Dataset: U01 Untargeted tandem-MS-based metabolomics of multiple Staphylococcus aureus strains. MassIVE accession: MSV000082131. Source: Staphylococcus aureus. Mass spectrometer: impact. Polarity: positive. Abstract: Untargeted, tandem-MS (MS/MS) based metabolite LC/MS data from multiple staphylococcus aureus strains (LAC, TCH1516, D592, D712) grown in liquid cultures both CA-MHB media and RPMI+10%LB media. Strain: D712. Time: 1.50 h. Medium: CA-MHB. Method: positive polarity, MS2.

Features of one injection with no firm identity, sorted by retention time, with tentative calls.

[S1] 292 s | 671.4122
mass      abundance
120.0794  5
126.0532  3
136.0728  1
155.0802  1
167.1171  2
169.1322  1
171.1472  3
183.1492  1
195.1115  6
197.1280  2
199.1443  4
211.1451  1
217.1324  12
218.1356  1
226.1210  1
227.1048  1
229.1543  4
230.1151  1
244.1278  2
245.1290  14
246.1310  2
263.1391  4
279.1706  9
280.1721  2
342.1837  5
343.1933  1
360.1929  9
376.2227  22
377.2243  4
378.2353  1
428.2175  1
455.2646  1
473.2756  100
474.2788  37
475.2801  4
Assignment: [M+H]+ of C35H54N6O7; a weak lead is CC(C)CC(NC(=O)C(Cc1ccccc1)NC(=O)C1CCCN1C(=O)C1CCCN1C(=O)C(NC(=O)C(N)C(C)C)C(C)C)C(=O)O or something close to it. Class: Polypeptides. Confidence 0.58.
Fragment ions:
m/z 120.0794 C8H10N+
m/z 195.1115 C10H15N2O2+
m/z 217.1324 C13H17N2O+
m/z 245.1290 C14H17N2O2+
m/z 342.1837 C24H24NO+
m/z 473.2756 C25H37N4O5+
Possible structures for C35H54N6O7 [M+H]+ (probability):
CC(C)CC(NC(=O)C(Cc1ccccc1)NC(=O)C1CCCN1C(=O)C1CCCN1C(=O)C(NC(=O)C(N)C(C)C)C(C)C)C(=O)O 0.58
CCC(C)C(NC(=O)C(Cc1ccccc1)NC(=O)C1CCCN1C(=O)C1CCCN1C(=O)C(NC(=O)C(N)C(C)C)C(C)C)C(=O)O (in silico) 0.05
not listed 0.37

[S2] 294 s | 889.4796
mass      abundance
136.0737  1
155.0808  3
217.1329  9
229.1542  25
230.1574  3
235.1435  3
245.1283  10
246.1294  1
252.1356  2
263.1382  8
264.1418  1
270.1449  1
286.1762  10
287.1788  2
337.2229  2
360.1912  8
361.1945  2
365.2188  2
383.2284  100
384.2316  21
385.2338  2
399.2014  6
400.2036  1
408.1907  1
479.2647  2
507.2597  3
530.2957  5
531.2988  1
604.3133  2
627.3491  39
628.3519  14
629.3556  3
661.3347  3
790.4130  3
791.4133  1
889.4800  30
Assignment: [M+H]+ of C46H64N8O10; a weak lead is CCC(C)C(NC(=O)C1CCCN1C(=O)CNC(=O)C1CCCN1C(=O)C(Cc1ccccc1)NC(=O)C1CCCN1C(=O)C(Cc1ccc(O)cc1)NC(=O)C(N)C(C)C)C(=O)O or something close to it. Class: Carboxylic acids and derivatives. Confidence 0.51.
Fragment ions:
m/z 217.1329 C13H17N2O+
m/z 229.1542 C11H21N2O3+
m/z 263.1382 C14H19N2O3+
m/z 889.4800 C46H65N8O10+ precursor
Possible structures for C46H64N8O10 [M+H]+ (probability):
CCC(C)C(NC(=O)C1CCCN1C(=O)CNC(=O)C1CCCN1C(=O)C(Cc1ccccc1)NC(=O)C1CCCN1C(=O)C(Cc1ccc(O)cc1)NC(=O)C(N)C(C)C)C(=O)O 0.38
not listed 0.62

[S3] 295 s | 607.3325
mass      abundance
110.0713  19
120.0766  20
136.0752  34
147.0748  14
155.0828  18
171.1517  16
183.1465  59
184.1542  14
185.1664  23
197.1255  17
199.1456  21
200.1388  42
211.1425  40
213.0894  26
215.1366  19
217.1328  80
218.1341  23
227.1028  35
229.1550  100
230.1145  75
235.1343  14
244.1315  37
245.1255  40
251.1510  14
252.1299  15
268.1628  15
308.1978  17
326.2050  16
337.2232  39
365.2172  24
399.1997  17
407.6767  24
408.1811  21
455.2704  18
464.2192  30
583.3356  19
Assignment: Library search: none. Formula: undetermined. Small ions: 147.0748 C5H11N2O3+.
